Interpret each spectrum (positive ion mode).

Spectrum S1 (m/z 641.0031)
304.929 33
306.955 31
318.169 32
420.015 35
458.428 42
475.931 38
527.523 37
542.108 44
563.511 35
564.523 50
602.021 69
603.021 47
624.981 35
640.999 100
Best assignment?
Reads as inorganic or metal-containing ion. Retention time: 2.1 min.

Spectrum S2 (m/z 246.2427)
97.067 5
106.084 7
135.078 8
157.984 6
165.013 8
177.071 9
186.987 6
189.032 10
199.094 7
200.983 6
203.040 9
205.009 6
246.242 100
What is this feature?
Ion formula C14H32NO2+; adduct and structure open. A better scan would help confirm this. Retention time: 3.9 min.

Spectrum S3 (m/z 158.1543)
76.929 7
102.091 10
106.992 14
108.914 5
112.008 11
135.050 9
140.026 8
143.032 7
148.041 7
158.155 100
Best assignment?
Ion formula C9H20NO+; adduct and structure open. A better scan would help confirm this. Retention time: 4.1 min.

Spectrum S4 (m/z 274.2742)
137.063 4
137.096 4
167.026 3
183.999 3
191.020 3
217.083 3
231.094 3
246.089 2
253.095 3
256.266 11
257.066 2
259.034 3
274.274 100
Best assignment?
Ion formula probably C16H36NO2+. Retention time: 4.6 min.

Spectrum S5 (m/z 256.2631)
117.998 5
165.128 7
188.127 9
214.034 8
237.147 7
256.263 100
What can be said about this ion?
Ion formula probably C16H34NO+. Retention time: 6.9 min.

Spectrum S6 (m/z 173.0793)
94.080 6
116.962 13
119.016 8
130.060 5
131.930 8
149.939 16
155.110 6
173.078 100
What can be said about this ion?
Reads as inorganic or metal-containing ion. A better scan would help confirm this. Retention time: 7.3 min.

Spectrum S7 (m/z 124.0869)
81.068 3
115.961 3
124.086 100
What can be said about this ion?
Ion formula probably C6H10N3+. A better scan would help confirm this. Retention time: 7.9 min.

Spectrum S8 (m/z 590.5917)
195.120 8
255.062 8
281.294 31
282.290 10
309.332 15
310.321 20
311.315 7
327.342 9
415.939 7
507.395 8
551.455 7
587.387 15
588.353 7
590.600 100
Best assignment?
Unassigned. Retention time: 7.9 min.

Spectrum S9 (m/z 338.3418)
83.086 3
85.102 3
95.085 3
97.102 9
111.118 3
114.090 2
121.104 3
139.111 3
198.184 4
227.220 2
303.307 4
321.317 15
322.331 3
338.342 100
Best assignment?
Ion formula C22H44NO+; adduct and structure open. Retention time: 8.2 min.

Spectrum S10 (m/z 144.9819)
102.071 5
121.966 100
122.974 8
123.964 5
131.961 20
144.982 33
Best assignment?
Reads as inorganic or metal-containing ion. Retention time: 8.6 min.

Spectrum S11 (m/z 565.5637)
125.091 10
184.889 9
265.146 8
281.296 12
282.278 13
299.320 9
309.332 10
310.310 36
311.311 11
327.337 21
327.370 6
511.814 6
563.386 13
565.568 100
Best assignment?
Ion formula probably C36H73N2O2+. A better scan would help confirm this. Retention time: 8.7 min.

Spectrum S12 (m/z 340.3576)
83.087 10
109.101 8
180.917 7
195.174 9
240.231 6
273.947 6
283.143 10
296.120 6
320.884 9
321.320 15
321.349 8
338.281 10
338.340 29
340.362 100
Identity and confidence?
Not annotated. Retention time: 8.7 min.

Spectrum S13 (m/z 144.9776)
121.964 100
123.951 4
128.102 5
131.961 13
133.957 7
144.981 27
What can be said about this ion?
Reads as inorganic or metal-containing ion. A better scan would help confirm this. Retention time: 8.8 min.

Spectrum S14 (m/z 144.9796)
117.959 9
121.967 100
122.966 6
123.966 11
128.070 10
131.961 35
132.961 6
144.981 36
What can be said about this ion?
Reads as inorganic or metal-containing ion. Retention time: 8.9 min.

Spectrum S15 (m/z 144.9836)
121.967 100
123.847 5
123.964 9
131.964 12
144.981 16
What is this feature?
Ion formula probably C5H2N2NaS+. A better scan would help confirm this. Some main peaks are unassigned, so the spectrum may be mixed. Retention time: 9.0 min.

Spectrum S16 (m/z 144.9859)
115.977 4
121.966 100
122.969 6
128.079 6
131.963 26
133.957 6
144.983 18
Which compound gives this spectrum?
Ion formula probably C5H2N2NaS+. Some main peaks are unassigned, so the spectrum may be mixed. Retention time: 9.3 min.

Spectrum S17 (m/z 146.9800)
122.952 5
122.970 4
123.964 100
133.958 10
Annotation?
Reads as inorganic or metal-containing ion. Retention time: 9.3 min.

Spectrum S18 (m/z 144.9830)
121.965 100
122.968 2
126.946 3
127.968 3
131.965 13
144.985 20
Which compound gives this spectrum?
Reads as inorganic or metal-containing ion. Retention time: 9.7 min.

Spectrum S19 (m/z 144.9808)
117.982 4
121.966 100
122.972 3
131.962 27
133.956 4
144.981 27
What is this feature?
Reads as inorganic or metal-containing ion. Retention time: 9.7 min.

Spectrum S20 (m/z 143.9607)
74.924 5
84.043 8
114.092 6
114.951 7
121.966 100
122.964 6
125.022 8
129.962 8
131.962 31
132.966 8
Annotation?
Reads as inorganic or metal-containing ion. A better scan would help confirm this. Retention time: 9.7 min.

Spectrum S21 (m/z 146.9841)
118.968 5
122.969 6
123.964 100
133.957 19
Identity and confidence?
Reads as inorganic or metal-containing ion. Retention time: 9.8 min.

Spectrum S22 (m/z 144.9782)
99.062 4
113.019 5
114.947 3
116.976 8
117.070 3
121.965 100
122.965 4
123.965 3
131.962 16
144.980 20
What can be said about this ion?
Reads as inorganic or metal-containing ion. Retention time: 9.8 min.

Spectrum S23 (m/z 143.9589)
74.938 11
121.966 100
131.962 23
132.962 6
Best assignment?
Reads as inorganic or metal-containing ion. Retention time: 9.8 min.

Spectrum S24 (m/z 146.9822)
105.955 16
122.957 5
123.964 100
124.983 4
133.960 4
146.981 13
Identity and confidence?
Reads as inorganic or metal-containing ion. Retention time: 9.9 min.

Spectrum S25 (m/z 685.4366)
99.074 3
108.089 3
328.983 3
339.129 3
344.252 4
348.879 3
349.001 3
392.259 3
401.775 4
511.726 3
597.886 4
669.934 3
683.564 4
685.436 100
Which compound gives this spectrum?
Ion formula probably C42H63NaO4P+. This ion alone may not settle the call. Retention time: 10.0 min.

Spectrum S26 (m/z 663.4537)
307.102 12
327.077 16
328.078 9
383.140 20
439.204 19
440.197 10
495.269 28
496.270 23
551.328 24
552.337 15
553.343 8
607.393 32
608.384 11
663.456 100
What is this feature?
[M+H]+ of C42H63O4P, probably Tris(2,4-di-tert-butylphenyl)phosphate, CC(C)(C)c1ccc(OP(=O)(Oc2ccc(C(C)(C)C)cc2C(C)(C)C)Oc2ccc(C(C)(C)C)cc2C(C)(C)C)c(C(C)(C)C)c1. Retention time: 10.0 min.

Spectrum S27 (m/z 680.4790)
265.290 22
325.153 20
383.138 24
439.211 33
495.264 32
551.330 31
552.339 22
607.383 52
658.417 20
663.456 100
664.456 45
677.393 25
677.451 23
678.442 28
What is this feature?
[M+NH4]+ of C42H63O4P; best candidate, uncertain: Tris(2,4-di-tert-butylphenyl)phosphate, CC(C)(C)c1ccc(OP(=O)(Oc2ccc(C(C)(C)C)cc2C(C)(C)C)Oc2ccc(C(C)(C)C)cc2C(C)(C)C)c(C(C)(C)C)c1. Retention time: 10.1 min.

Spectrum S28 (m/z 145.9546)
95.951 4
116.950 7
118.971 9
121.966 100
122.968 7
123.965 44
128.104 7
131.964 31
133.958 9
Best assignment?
Reads as inorganic or metal-containing ion. Retention time: 10.2 min.

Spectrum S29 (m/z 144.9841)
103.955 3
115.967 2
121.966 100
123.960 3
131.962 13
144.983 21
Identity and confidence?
Reads as inorganic or metal-containing ion. Retention time: 10.2 min.

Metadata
Run details: blank injection
